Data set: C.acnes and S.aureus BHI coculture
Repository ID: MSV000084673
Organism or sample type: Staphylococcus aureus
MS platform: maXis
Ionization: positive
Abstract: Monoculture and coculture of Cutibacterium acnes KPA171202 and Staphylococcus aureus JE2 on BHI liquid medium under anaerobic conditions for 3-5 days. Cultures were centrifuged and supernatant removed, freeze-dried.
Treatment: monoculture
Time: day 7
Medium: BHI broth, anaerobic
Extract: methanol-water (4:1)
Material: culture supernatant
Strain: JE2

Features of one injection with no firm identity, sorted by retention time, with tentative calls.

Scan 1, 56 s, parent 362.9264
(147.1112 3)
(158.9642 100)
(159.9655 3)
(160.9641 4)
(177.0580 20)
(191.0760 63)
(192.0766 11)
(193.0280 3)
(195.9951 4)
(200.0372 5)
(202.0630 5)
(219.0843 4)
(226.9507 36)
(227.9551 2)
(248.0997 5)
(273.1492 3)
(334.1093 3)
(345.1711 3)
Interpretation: Likely salt cluster ion: C5HO6F6Na4+.

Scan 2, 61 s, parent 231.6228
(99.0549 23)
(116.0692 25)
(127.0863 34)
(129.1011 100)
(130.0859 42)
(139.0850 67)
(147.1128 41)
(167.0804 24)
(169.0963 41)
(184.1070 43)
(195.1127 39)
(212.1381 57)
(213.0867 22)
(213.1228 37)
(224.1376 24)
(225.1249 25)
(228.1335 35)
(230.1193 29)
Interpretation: Not annotated.

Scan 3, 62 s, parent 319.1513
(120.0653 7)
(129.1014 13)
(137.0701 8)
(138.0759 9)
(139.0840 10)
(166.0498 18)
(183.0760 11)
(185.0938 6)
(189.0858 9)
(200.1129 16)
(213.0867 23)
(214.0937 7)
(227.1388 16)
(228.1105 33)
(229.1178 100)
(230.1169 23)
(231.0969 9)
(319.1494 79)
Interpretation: Small ions: 137.0701 C7H9N2O+, 129.1014 C6H13N2O+, 120.0653 C4H10NO3+.

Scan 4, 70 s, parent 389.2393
(129.1015 100) [C6H13N2O+]
(130.1044 7)
(148.0594 7) [C5H10NO4+]
(152.1427 8) [C10H18N+]
(169.1681 3)
(175.1182 5) [C6H15N4O2+]
(197.1642 56) [C11H21N2O+ (C6H12N2O5 lost)]
(198.1668 6)
(214.1906 15) [C11H24N3O+ (C6H9NO5 lost)]
(224.1751 13) [C12H22N3O+ (C5H11NO5 lost)]
(225.1621 6)
(240.1340 5) [C11H18N3O3+ (C6H15NO3 lost)]
(242.1860 13) [C12H24N3O2+ (C5H9NO4 lost)]
(261.1428 9) [C11H21N2O5+ (C6H12N2O lost)]
(276.1550 3)
(372.2136 3)
(387.2712 4)
(389.2395 19) [C17H33N4O6+ (precursor)]
Interpretation: [M+H]+ of C17H32N4O6; a weak lead is Lys-Ile-Glu, CCC(C)C(NC(=O)C(N)CCCCN)C(=O)NC(CCC(=O)O)C(=O)O or something close to it. Likely class: Polypeptides.
Candidates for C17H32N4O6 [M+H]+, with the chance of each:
0.08 Lys-Leu-Glu, CC(C)CC(NC(=O)C(N)CCCCN)C(=O)NC(CCC(=O)O)C(=O)O
0.06 Lys-Ile-Glu, CCC(C)C(NC(=O)C(N)CCCCN)C(=O)NC(CCC(=O)O)C(=O)O
0.86 other

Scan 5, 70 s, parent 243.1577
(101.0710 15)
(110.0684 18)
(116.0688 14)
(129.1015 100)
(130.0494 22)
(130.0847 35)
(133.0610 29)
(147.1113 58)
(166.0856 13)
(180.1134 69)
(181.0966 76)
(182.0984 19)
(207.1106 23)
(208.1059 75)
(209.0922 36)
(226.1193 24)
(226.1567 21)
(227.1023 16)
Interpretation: Unknown.

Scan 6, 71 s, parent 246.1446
(102.0529 31)
(110.0698 53) [C5H8N3+ (C5H12O4 lost)]
(115.0878 12)
(116.0330 35) [C4H6NO3+ (C6H14N2O lost)]
(116.0695 22) [C5H10NO2+ (C5H10N2O2 lost)]
(130.0490 49) [C5H8NO3+ (C5H12N2O lost)]
(133.0597 100) [C4H9N2O3+ (C6H11NO lost)]
(136.0376 18)
(148.0597 36) [C5H10NO4+ (C5H10N2 lost)]
(153.1015 11) [C8H13N2O+ (C2H7NO3 lost)]
(176.1174 14)
(181.0973 12) [C9H13N2O2+ (CH7NO2 lost)]
(182.1022 14)
(201.1244 11)
(227.1025 27)
(234.1169 8)
(235.1174 10)
(240.1252 10)
Interpretation: Tentative composition C10H20N3O4+. Likely class: Carboxylic acids and derivatives.
Candidates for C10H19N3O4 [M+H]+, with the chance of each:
0.17 4-amino-2-(6-aminohexanoylamino)-4-oxobutanoic acid, NCCCCCC(=O)NC(CC(N)=O)C(=O)O
0.04 leucylasparagine, CC(C)CC(N)C(=O)NC(CC(N)=O)C(=O)O
0.03 CCCNC(C)C(=O)NC(CC(N)=O)C(=O)O (in silico)
0.76 other

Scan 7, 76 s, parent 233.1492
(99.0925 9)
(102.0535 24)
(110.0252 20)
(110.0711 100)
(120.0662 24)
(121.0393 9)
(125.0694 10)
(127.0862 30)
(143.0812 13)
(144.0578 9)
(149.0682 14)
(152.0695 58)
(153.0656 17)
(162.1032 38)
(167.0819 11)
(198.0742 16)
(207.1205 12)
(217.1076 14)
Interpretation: Tentative composition C10H21N2O4+. This scan alone may not settle the call. Some main peaks are unassigned, so the spectrum may be mixed.

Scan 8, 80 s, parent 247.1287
(95.0568 4)
(102.0555 12)
(110.0709 29)
(111.0541 9) [C5H7N2O+ (C5H12O4 lost)]
(118.0849 27) [C5H12NO2+ (C5H7NO3 lost)]
(129.1025 4) [C6H13N2O+ (C4H6O4 lost)]
(133.0643 4) [C9H9O+ (CH10N2O4 lost)]
(138.0910 18) [C8H12NO+ (C2H7NO4 lost)]
(155.1162 7)
(167.0787 5)
(181.0961 5) [C9H13N2O2+ (CH6O3 lost)]
(183.1121 100) [C9H15N2O2+ (CH2O2 + H2O lost)]
(184.1127 19)
(201.1252 6)
(204.1178 4)
(211.1060 4) [C10H15N2O3+ (2 H2O lost)]
(229.1216 6)
(231.1202 14)
Interpretation: Tentative composition C10H19N2O5+. This scan alone may not settle the call.

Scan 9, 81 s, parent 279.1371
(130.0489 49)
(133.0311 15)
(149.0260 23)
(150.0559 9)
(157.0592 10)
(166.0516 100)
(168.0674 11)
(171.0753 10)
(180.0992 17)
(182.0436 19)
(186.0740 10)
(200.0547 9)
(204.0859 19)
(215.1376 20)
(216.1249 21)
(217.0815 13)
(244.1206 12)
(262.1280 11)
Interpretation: Small ions: 130.0489 C5H8NO3+.

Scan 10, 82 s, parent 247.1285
(102.0535 12)
(110.0707 7)
(118.0863 21) [C5H12NO2+ (C5H7NO3 lost)]
(119.0896 4)
(128.0699 3)
(129.0648 4)
(138.0925 22)
(155.1180 9) [C8H15N2O+ (C2H4O4 lost)]
(156.0771 4)
(156.1002 3)
(167.0812 3)
(183.1118 100) [C9H15N2O2+ (CH2O2 + H2O lost)]
(184.1162 15)
(186.0762 2)
(201.1238 3)
(211.1060 3)
(229.1132 9)
(231.1246 8)
Interpretation: [M+H]+ of C10H18N2O5; a weak lead is H-glu-val-oh, CC(C)C(NC(=O)C(N)CCC(=O)O)C(=O)O or something close to it. Likely class: Carboxylic acids and derivatives.
Candidates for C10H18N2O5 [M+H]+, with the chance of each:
0.62 H-glu-val-oh, CC(C)C(NC(=O)C(N)CCC(=O)O)C(=O)O
0.38 other

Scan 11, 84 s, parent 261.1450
(100.0387 9) [C4H6NO2+ (C7H15NO3 lost)]
(101.0702 9) [C4H9N2O+ (C7H12O4 lost)]
(102.0539 10) [C4H8NO2+ (C7H13NO3 lost)]
(110.0695 13)
(111.0540 8) [C5H7N2O+ (C6H14O4 lost)]
(129.1027 7)
(130.0487 100) [C5H8NO3+ (C6H13NO2 lost)]
(131.0510 8)
(136.0390 30) [C7H6NO2+ (C4H15NO3 lost)]
(139.0486 7) [C6H7N2O2+ (C5H14O3 lost)]
(144.0626 6)
(147.0752 28) [C5H11N2O3+ (C6H10O2 lost)]
(148.0598 18) [C5H10NO4+ (C6H11NO lost)]
(157.0618 11)
(168.0650 16) [C8H10NO3+ (C3H11NO2 lost)]
(185.0559 31)
(204.0856 48) [C8H14NO5+ (C3H7N lost)]
(244.1646 7)
Interpretation: Tentative composition C11H21N2O5+. This scan alone may not settle the call.

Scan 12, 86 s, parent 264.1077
(100.0376 26)
(102.0556 9)
(108.0464 10)
(110.0685 9)
(129.1031 9)
(132.1004 22) [C6H14NO2+ (C4H4O5 lost)]
(136.0374 31)
(142.0490 10) [C6H8NO3+ (C4H10O4 lost)]
(150.0572 14)
(157.0598 9)
(168.0655 40) [C8H10NO3+ (C2H8O4 lost)]
(175.0856 28)
(185.0549 23)
(186.0756 34) [C8H12NO4+ (C2H6O3 lost)]
(201.1209 9)
(204.0861 100) [C8H14NO5+ (C2H4O2 lost)]
(205.0911 11)
(222.0951 23)
Interpretation: C10H18NO7+; most likely C10H17NO7 as [M+H]+. No structure assigned. This scan alone may not settle the call.

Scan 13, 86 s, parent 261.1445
(100.0385 6) [C4H6NO2+ (C7H15NO3 lost)]
(101.0732 6)
(102.0521 10)
(110.0715 17)
(123.0418 7)
(128.0712 5)
(130.0486 100) [C5H8NO3+ (C6H13NO2 lost)]
(130.0854 5) [C6H12NO2+ (C5H9NO3 lost)]
(131.0523 6)
(136.0383 16) [C7H6NO2+ (C4H15NO3 lost)]
(139.0520 11)
(147.0767 30) [C5H11N2O3+ (C6H10O2 lost)]
(148.0615 11) [C8H8N2O+•]
(168.0627 11)
(185.0513 11)
(186.0762 7) [C8H12NO4+ (C3H9NO lost)]
(204.0878 22)
(222.1011 7)
Interpretation: C11H21N2O5+; most likely C11H20N2O5 as [M+H]+. No structure assigned. Likely class: Carboxylic acids and derivatives. This scan alone may not settle the call.

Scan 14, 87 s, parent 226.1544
(98.0577 3)
(100.1136 2)
(110.0700 3)
(112.0749 3)
(113.0650 3)
(125.0705 52) [C6H9N2O+ (C5H11NO lost)]
(126.0775 8)
(127.0823 2)
(136.0374 2)
(136.1094 5)
(139.0508 3)
(153.0650 5) [C7H9N2O2+ (C4H11N lost)]
(154.0721 41) [C7H10N2O2+•]
(155.0765 4)
(181.1316 14)
(209.1282 100) [C11H17N2O2+ (NH3 lost)]
(210.1309 13)
(226.1553 9) [C11H20N3O2+ (precursor)]
Interpretation: Tentative composition C11H20N3O2+. This scan alone may not settle the call.

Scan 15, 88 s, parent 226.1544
(98.0580 3)
(110.0698 4) [C5H8N3+ (C6H12O2 lost)]
(112.0721 3)
(114.0576 2)
(125.0697 46) [C6H9N2O+ (C5H11NO lost)]
(126.0734 5)
(136.1125 6)
(137.0695 3)
(141.0686 3)
(153.0645 4) [C7H9N2O2+ (C4H11N lost)]
(154.0731 33) [C7H10N2O2+•]
(155.0747 4)
(181.1346 14)
(182.0786 3)
(195.0983 3)
(209.1279 100) [C11H17N2O2+ (NH3 lost)]
(210.1326 18)
(226.1548 7) [C11H20N3O2+ (precursor)]
Interpretation: Tentative composition C11H20N3O2+. This scan alone may not settle the call.

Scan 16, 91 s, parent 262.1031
(98.0590 8) [C5H8NO+ (C4H8N2O5 lost)]
(108.0426 6)
(110.0705 17) [C5H8N3+ (C4H8O6 lost)]
(111.0570 9)
(129.1017 6) [C6H13N2O+ (C3H3NO5 lost)]
(130.0497 100) [C5H8NO3+ (C4H8N2O3 lost)]
(131.0552 7)
(139.0507 19)
(139.0869 5) [C7H11N2O+ (C2H5NO5 lost)]
(145.0581 12)
(147.0752 19) [C5H11N2O3+ (C4H5NO3 lost)]
(175.0843 23)
(181.0600 9) [C8H9N2O3+ (CH7NO3 lost)]
(182.0464 6)
(198.0893 5)
(204.0860 15) [C8H14NO5+ (CH2N2O lost)]
(222.0967 6) [C8H16NO6+ (CN2 lost)]
(250.0968 5)
Interpretation: C9H16N3O6+; most likely C9H15N3O6 as [M+H]+. No structure assigned. This scan alone may not settle the call.
Candidates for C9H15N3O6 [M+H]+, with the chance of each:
0.21 aspartylglutamine, NC(=O)CCC(NC(=O)C(N)CC(=O)O)C(=O)O
0.08 gamma-Glutamylasparagine, NC(=O)CC(NC(=O)CCC(N)C(=O)O)C(=O)O
0.05 Asn-Glu, NC(=O)CC(N)C(=O)NC(CCC(=O)O)C(=O)O
0.66 other

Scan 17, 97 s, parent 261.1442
(98.0583 7)
(102.0549 11) [C4H8NO2+ (C7H13NO3 lost)]
(107.0481 3)
(110.0701 8)
(112.0851 6)
(129.1026 7) [C6H13N2O+ (C5H8O4 lost)]
(130.0490 22) [C5H8NO3+ (C6H13NO2 lost)]
(130.0840 8)
(132.1008 100) [C6H14NO2+ (C5H7NO3 lost)]
(136.0734 5)
(147.1125 15) [C6H15N2O2+ (C5H6O3 lost)]
(148.0595 16) [C5H10NO4+ (C6H11NO lost)]
(157.1317 8)
(181.0609 4)
(188.1054 4)
(195.1120 5) [C10H15N2O2+ (CH6O3 lost)]
(209.1288 3)
(244.1643 27)
Interpretation: C11H21N2O5+; most likely C11H20N2O5 as [M+H]+. No structure assigned. Likely class: Carboxylic acids and derivatives.

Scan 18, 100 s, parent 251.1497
(98.0589 5) [C5H8NO+ (C7H11N3O lost)]
(110.0706 100) [C5H8N3+ (C7H11NO2 lost)]
(111.0717 9)
(125.0695 10) [C6H9N2O+ (C6H10N2O lost)]
(136.0598 37)
(156.0758 4) [C6H10N3O2+ (C6H9N lost)]
(166.0599 5) [C7H8N3O2+ (C5H11N lost)]
(167.1152 13)
(178.1335 43) [C10H16N3+ (C2H3NO2 lost)]
(179.1386 6)
(190.1327 5) [C11H16N3+ (CH3NO2 lost)]
(194.1274 10) [C10H16N3O+ (C2H3NO lost)]
(195.1120 78) [C10H15N2O2+ (C2H4N2 lost)]
(206.1264 3)
(223.1557 15)
(233.1367 4)
(234.1224 9) [C12H16N3O2+ (NH3 lost)]
(251.1504 39) [C12H19N4O2+ (precursor)]
Interpretation: C12H19N4O2+; most likely C12H18N4O2 as [M+H]+. No structure assigned. Likely class: Carboxylic acids and derivatives.
Candidates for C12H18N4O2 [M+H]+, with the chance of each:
0.37 Cyclo(histidyl-leucyl), CC(C)CC1NC(=O)C(Cc2cnc[nH]2)NC1=O
0.63 other

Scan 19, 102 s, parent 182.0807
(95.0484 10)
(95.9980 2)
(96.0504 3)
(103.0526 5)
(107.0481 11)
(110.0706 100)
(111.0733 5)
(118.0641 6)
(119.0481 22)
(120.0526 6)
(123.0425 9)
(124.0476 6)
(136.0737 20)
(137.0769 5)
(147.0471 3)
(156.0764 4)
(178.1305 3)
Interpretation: Ion formula C9H12NO3+; adduct and structure open. Another ion of the same compound would help confirm this. Some main peaks are unassigned, so the spectrum may be mixed.

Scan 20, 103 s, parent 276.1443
(98.0593 5) [C5H8NO+ (C7H14O5 lost)]
(112.0378 7)
(127.0378 8) [C6H7O3+ (C6H15NO3 lost)]
(128.1079 8)
(129.1003 7)
(130.0497 10) [C5H8NO3+ (C7H14O3 lost)]
(132.0997 8)
(143.0569 10)
(161.0686 13)
(168.0991 6)
(170.1178 8)
(195.0778 7)
(210.1123 7) [C11H16NO3+ (CH6O3 lost)]
(212.1271 28) [C11H18NO3+ (CH2O2 + H2O lost)]
(230.1383 100) [C11H20NO4+ (CH2O2 lost)]
(231.1390 15)
(258.1335 29) [C12H20NO5+ (H2O lost)]
(276.1436 8) [C12H22NO6+ (precursor)]
Interpretation: Tentative composition C12H22NO6+. This scan alone may not settle the call.

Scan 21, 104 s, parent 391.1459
(129.0646 20) [C5H9N2O2+]
(130.0498 31) [C5H8NO3+]
(133.0602 100) [C4H9N2O3+]
(147.0773 9)
(148.0595 26) [C5H10NO4+]
(154.0480 14) [C5H6N4O2+•]
(171.0754 9) [C7H11N2O3+]
(182.0437 37) [C8H8NO4+]
(198.0869 12) [C8H12N3O3+ (C6H11NO6 lost)]
(199.0715 10)
(213.0850 12)
(216.0975 11) [C8H14N3O4+ (C6H9NO5 lost)]
(226.0815 9) [C9H12N3O4+ (C5H11NO5 lost)]
(241.0812 50) [C10H13N2O5+ (C4H10N2O4 lost)]
(244.0913 34) [C9H14N3O5+ (C5H9NO4 lost)]
(258.1077 56) [C10H16N3O5+ (C4H7NO4 lost)]
(259.0934 35) [C13H13N3O3+•]
(292.0930 8)
Interpretation: [M+H]+ of C14H22N4O9; a weak lead is Glu-Glu-Asn, NC(=O)CC(NC(=O)C(CCC(=O)O)NC(=O)C(N)CCC(=O)O)C(=O)O or something close to it.

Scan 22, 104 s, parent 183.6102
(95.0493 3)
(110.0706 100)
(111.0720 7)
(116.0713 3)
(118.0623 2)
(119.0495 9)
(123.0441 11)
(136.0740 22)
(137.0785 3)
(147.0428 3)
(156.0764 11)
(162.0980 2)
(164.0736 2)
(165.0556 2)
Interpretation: No annotation.

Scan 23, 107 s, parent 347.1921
(110.0698 20) [C5H8N3+]
(120.0635 10)
(130.0486 35) [C5H8NO3+]
(136.0382 17) [C7H6NO2+]
(141.1011 10) [C7H13N2O+]
(154.0493 24) [C7H8NO3+ (C7H19N3O3 lost)]
(157.0610 17) [C6H9N2O3+ (C8H18N2O3 lost)]
(171.0758 14) [C7H11N2O3+ (C7H16N2O3 lost)]
(175.0701 24) [C6H11N2O4+ (C8H16N2O2 lost)]
(183.1120 39) [C9H15N2O2+ (C5H12N2O4 lost)]
(187.1449 11)
(199.0710 21) [C8H11N2O4+ (C6H16N2O2 lost)]
(200.0555 37)
(216.0974 50) [C8H14N3O4+ (C6H13NO2 lost)]
(217.0821 100)
(228.1808 20)
(234.1088 17)
(235.0913 16) [C8H15N2O6+ (C6H12N2 lost)]
Interpretation: C14H27N4O6+; most likely C14H26N4O6 as [M+H]+. No structure assigned. Likely class: Polypeptides.
Candidates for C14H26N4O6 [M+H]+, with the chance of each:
0.09 Ile-Asn-Thr, CCC(C)C(N)C(=O)NC(CC(N)=O)C(=O)NC(C(=O)O)C(C)O
0.08 Leu-Asn-Thr, CC(C)CC(N)C(=O)NC(CC(N)=O)C(=O)NC(C(=O)O)C(C)O
0.83 other

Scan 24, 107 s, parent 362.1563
(102.0553 3)
(127.0861 13) [C6H11N2O+]
(130.0502 5) [C5H8NO3+]
(133.0606 11) [C4H9N2O3+]
(142.0855 29) [C7H12NO2+]
(148.0596 13) [C5H10NO4+]
(169.0962 6) [C8H13N2O2+ (C6H11NO6 lost)]
(170.0804 4) [C8H12NO3+ (C6H12N2O5 lost)]
(183.1121 8) [C9H15N2O2+ (C5H9NO6 lost)]
(187.1071 100) [C8H15N2O3+ (C6H9NO5 lost)]
(188.1109 10)
(215.1030 3)
(227.0668 3)
(228.1336 4)
(229.1197 3)
(239.1015 3)
(249.1074 3)
(284.1247 3)
Interpretation: [M+H]+ of C14H23N3O8; a weak lead is Asp-Val-Glu, CC(C)C(NC(=O)C(N)CC(=O)O)C(=O)NC(CCC(=O)O)C(=O)O or something close to it.
Candidates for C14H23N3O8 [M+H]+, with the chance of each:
0.33 Asp-Val-Glu, CC(C)C(NC(=O)C(N)CC(=O)O)C(=O)NC(CCC(=O)O)C(=O)O
0.67 other

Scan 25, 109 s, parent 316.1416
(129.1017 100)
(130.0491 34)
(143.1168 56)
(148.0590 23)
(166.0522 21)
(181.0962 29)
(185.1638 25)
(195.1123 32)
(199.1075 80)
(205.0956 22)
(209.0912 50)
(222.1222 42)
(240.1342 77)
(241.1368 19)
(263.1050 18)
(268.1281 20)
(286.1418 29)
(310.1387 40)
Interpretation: Small ions: 130.0491 C5H8NO3+, 129.1017 C6H13N2O+. Formula candidates: C13H23N3O4P+ (score 0.20, explains 84%).
